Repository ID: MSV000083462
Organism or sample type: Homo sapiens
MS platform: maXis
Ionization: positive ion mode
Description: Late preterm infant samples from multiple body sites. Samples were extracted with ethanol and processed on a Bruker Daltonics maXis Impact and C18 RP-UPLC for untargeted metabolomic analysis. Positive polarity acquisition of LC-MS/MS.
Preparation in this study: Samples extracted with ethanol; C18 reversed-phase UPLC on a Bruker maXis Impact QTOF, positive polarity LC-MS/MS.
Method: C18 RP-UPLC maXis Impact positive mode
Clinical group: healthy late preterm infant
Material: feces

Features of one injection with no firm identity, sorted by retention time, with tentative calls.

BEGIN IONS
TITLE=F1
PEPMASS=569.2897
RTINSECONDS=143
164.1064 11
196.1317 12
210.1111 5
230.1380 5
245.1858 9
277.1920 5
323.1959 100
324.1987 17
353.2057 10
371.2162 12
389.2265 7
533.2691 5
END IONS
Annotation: Formula candidates: C24H45N2O13+ (score 0.16, explains 100%).

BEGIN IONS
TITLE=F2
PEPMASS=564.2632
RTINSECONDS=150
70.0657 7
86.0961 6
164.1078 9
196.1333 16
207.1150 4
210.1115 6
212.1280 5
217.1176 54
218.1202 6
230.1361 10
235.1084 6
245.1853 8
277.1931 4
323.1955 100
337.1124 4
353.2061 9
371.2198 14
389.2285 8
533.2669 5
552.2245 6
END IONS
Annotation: By mass alone: 86.0961 C5H12N+, 70.0657 C4H8N+.

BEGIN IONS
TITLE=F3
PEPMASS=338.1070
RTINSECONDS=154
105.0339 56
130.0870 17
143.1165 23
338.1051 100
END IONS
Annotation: Tentatively Diethylene glycol dibenzoate, O=C(OCCOCCOC(=O)c1ccccc1)c1ccccc1 (C18H18O5, [M+Na]+). The selected precursor is its M+1 isotope peak.

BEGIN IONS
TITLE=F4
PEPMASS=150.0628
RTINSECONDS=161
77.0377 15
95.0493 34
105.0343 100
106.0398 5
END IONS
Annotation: The ion is C9H9O2+. The selected precursor is its M+1 isotope peak.

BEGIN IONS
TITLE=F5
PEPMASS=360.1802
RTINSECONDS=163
105.0334 61 C7H5O+
149.0607 6 C9H9O2+
163.0752 100 C10H11O2+
164.0777 11
166.1214 8 C10H16NO+
184.1323 9 C10H18NO2+
204.1220 5 C9H18NO4+
END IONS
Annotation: Tentatively Di(propylene glycol) dibenzoate, CC(COCC(C)OC(=O)c1ccccc1)OC(=O)c1ccccc1 or a related isomer (C20H22O5, [M+NH4]+). Class: Benzene and substituted derivatives.
Structure candidates for C20H22O5 [M+NH4]+, most likely first: Di(propylene glycol) dibenzoate, CC(COCC(C)OC(=O)c1ccccc1)OC(=O)c1ccccc1: 0.29 | 2-(2-benzoyloxypropoxy)propyl benzoate, CC(COC(=O)c1ccccc1)OCC(C)OC(=O)c1ccccc1: 0.13 | 3-(3-benzoyloxypropoxy)propyl benzoate, O=C(OCCCOCCCOC(=O)c1ccccc1)c1ccccc1: 0.09 | 2-(1-benzoyloxypropan-2-yloxy)propyl benzoate, CC(COC(=O)c1ccccc1)OC(C)COC(=O)c1ccccc1: 0.08 | not listed: 0.41

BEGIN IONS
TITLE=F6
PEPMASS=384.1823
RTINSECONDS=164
72.0449 8 C3H6NO+
81.0694 10 C6H9+
131.0852 14 C10H11+
133.1012 11 C10H13+
143.0858 30 C11H11+
145.0993 14 C11H13+
157.1011 35 C12H13+
159.1166 10 C12H15+
171.1158 15 C13H15+
185.1330 16 C14H17+
195.1149 18 C15H15+
197.1310 35 C15H17+
199.1483 100 C15H19+
200.1514 14
209.1308 15 C16H17+
211.1487 12
213.1633 42 C16H21+
225.1647 28
251.1792 63
252.1808 15
268.2054 44
269.1915 57 C16H29OS+
270.1935 17
286.2156 97 C19H28NO+
287.2198 16
304.2275 34 C19H30NO2+
366.1739 10 C19H28NO4S+
384.1845 68 C19H30NO5S+ (precursor)
END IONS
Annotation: C19H30NO5S+; most likely C19H29NO5S as [M+H]+. No structure assigned. Class: Steroids and steroid derivatives.

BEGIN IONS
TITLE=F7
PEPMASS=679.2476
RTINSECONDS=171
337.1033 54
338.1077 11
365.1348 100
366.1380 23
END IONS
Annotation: Formula candidates: C40H39O10+ (score 0.16, explains 97%).

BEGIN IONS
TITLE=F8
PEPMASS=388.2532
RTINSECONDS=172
84.0487 6
89.0596 90 C4H9O2+
90.0620 7
105.0324 7 C7H5O+
133.0859 100 C6H13O3+
140.1084 6
177.1098 17 C8H17O4+
180.1396 5 C11H18NO+
214.1425 10
246.1252 6
371.2258 8 C16H35O9+
END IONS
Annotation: Likely Octaethylene glycol, OCCOCCOCCOCCOCCOCCOCCOCCO (C16H34O9, [M+NH4]+). Class: Organooxygen compounds.
Structure candidates for C16H34O9 [M+NH4]+, most likely first: Octaethylene glycol, OCCOCCOCCOCCOCCOCCOCCOCCO: 0.87 | not listed: 0.13

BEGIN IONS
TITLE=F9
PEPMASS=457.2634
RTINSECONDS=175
86.0953 10 C5H12N+
105.0311 4 C2H5N2O3+
116.0703 25 C5H10NO2+
129.0665 6 C5H9N2O2+
129.0999 5
149.0583 15 C9H9O2+
157.0753 4 C10H9N2+
175.0823 4 C5H11N4O3+
197.1288 11 C10H17N2O2+
203.1014 5 C8H15N2O4+
215.1384 100 C10H19N2O3+
216.1411 13
225.1218 7 C11H17N2O3+
243.1315 22
312.2262 6 C16H30N3O3+
END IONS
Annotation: C21H37N4O7+; most likely C21H36N4O7 as [M+H]+. No structure assigned. Class: Carboxylic acids and derivatives.
Structure candidates for C21H36N4O7 [M+H]+, most likely first: CCC(C)C(NC(=O)C(N)CCC(=O)O)C(=O)NC(C(=O)N1CCCC1C(=O)O)C(C)C (in silico): 0.08 | CC(C)CC(NC(=O)C(N)CCC(=O)O)C(=O)NC(C(=O)N1CCCC1C(=O)O)C(C)C (in silico): 0.06 | not listed: 0.86

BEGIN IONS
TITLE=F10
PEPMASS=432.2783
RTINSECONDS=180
86.0940 4
89.0592 85 C4H9O2+
105.0332 7 C7H5O+
133.0852 100 C6H13O3+
134.0889 5
149.0626 9
163.0780 5
177.1132 28 C8H17O4+
371.2273 7 C16H35O9+
415.2585 9
416.2628 5
END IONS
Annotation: Likely Nonaethylene glycol, OCCOCCOCCOCCOCCOCCOCCOCCOCCO (C18H38O10, [M+NH4]+). Class: Organooxygen compounds.
Structure candidates for C18H38O10 [M+NH4]+, most likely first: Nonaethylene glycol, OCCOCCOCCOCCOCCOCCOCCOCCOCCO: 0.86 | not listed: 0.14

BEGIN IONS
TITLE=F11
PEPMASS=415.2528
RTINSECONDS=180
81.0689 6 C6H9+
84.0819 6
86.0953 6
89.0601 59 C4H9O2+
105.0345 21 C7H5O+
107.0696 6 C4H11O3+
115.0394 8 C5H7O3+
123.1159 36 C9H15+
133.0856 36 C6H13O3+
138.0542 5
145.0505 27 C6H9O4+
149.0579 45 C9H9O2+
150.9820 9
168.9981 6 C3H5O8+
202.1061 100
203.1093 9
216.1230 24
228.1192 6
238.9959 6
283.0295 7
END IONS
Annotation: The ion is C18H39O10+. This scan alone may not settle the call.

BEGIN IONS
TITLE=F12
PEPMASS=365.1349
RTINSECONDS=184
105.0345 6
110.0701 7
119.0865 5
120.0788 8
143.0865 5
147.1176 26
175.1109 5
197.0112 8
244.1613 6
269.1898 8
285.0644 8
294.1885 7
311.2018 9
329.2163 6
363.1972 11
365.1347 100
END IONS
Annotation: Tentative composition C20H22NaO5+. This scan alone may not settle the call.

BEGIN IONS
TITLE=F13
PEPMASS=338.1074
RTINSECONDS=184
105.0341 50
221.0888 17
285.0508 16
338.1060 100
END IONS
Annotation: Tentatively Diethylene glycol dibenzoate, O=C(OCCOCCOC(=O)c1ccccc1)c1ccccc1 (C18H18O5, [M+Na]+). The selected precursor is its M+1 isotope peak.

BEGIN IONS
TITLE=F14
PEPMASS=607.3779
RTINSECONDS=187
116.0701 5 C5H10NO2+
169.1331 23 C9H17N2O+
197.1280 65 C10H17N2O2+
198.1319 7
213.1226 100 C10H17N2O3+
214.1257 12
296.1961 85 C15H26N3O3+
297.1989 16
312.1906 5
367.2693 12
395.2636 32
396.2667 7
607.3780 7 C30H51N6O7+ (precursor)
END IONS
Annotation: Tentatively CC(C)C(NC(=O)C1CCCN1)C(=O)NC(C(=O)NC(C(=O)N1CCCC1C(=O)N1CCCC1C(=O)O)C(C)C)C(C)C or a related isomer (C30H50N6O7, [M+H]+). Class: Polypeptides.
Structure candidates for C30H50N6O7 [M+H]+, most likely first: CC(C)C(NC(=O)C1CCCN1)C(=O)NC(C(=O)NC(C(=O)N1CCCC1C(=O)N1CCCC1C(=O)O)C(C)C)C(C)C: 0.65 | CC(C)C(N)C(=O)N1CCCC1C(=O)NC(C(=O)NC(C(=O)N1CCCC1C(=O)N1CCCC1C(=O)O)C(C)C)C(C)C (in silico): 0.04 | not listed: 0.31

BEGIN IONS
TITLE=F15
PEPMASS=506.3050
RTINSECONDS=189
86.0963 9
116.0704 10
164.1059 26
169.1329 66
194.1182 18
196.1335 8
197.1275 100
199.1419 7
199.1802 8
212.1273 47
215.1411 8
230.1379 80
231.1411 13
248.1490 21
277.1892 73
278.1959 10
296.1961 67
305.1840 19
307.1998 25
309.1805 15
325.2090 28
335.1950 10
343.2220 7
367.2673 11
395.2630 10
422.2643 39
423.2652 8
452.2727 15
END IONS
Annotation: Losses from the precursor: 3 H2O to 452.2727. By mass alone: 116.0704 C5H10NO2+, 86.0963 C5H12N+.

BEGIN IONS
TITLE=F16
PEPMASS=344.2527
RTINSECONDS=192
86.0963 24 C5H12N+
105.0330 96 C7H5O+
106.0363 7
149.0590 5 C9H9O2+
163.0744 100 C10H11O2+
164.0780 9
185.1153 48
199.1797 10 C11H23N2O+
231.1686 5 C11H23N2O3+
END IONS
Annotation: C17H34N3O4+; most likely C17H33N3O4 as [M+H]+. No structure assigned. This scan alone may not settle the call.
Structure candidates for C17H33N3O4 [M+H]+, most likely first: Leu-Leu-Val, CC(C)CC(N)C(=O)NC(CC(C)C)C(=O)NC(C(=O)O)C(C)C: 0.05 | Ile-Leu-Val, CCC(C)C(N)C(=O)NC(CC(C)C)C(=O)NC(C(=O)O)C(C)C: 0.03 | Leu-Ile-Val, CCC(C)C(NC(=O)C(N)CC(C)C)C(=O)NC(C(=O)O)C(C)C: 0.03 | not listed: 0.89

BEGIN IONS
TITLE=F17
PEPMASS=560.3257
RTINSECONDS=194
87.0434 26 C4H7O2+
89.0599 69 C4H9O2+
99.0439 27 C5H7O2+
105.0334 16 C7H5O+
111.0423 20 C6H7O2+
125.0604 18 C7H9O2+
131.0719 22
133.0858 100 C6H13O3+
136.0735 27
149.0595 22 C9H9O2+
155.0686 61 C8H11O3+
173.0800 16 C8H13O4+
175.0964 20 C8H15O4+
177.1098 44 C8H17O4+
178.9998 17
195.1246 26
199.0957 18 C10H15O4+
213.1156 19
247.0896 19
285.0643 16
287.1450 22
305.1546 17 C21H21O2+
337.1053 58
349.1826 17
391.0917 19
399.0699 53
417.0807 38
543.2990 70 C24H47O13+
END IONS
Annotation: The ion is C24H50NO13+. This scan alone may not settle the call.

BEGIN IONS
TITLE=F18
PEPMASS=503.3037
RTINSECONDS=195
70.0666 7
86.0983 7
89.0591 85 C4H9O2+
133.0853 100 C6H13O3+
177.1108 27 C8H17O4+
185.1134 16
201.1235 6
323.1782 5
325.2137 6
337.1033 26
338.0664 6
338.1053 51
339.1086 13
432.1943 5
END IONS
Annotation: Likely undecaethylene glycol, OCCOCCOCCOCCOCCOCCOCCOCCOCCOCCOCCO (C22H46O12, [M+H]+). Class: Organooxygen compounds. This scan alone may not settle the call.
Structure candidates for C22H46O12 [M+H]+, most likely first: undecaethylene glycol, OCCOCCOCCOCCOCCOCCOCCOCCOCCOCCOCCO: 0.79 | not listed: 0.21

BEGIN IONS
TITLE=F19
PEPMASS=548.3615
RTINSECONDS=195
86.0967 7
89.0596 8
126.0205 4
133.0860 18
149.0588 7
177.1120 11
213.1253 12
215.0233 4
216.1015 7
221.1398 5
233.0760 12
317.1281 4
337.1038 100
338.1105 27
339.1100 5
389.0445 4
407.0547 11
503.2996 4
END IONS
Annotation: Tentative composition C24H54NO12+. This scan alone may not settle the call. Some main peaks are unassigned, so the spectrum may be mixed.
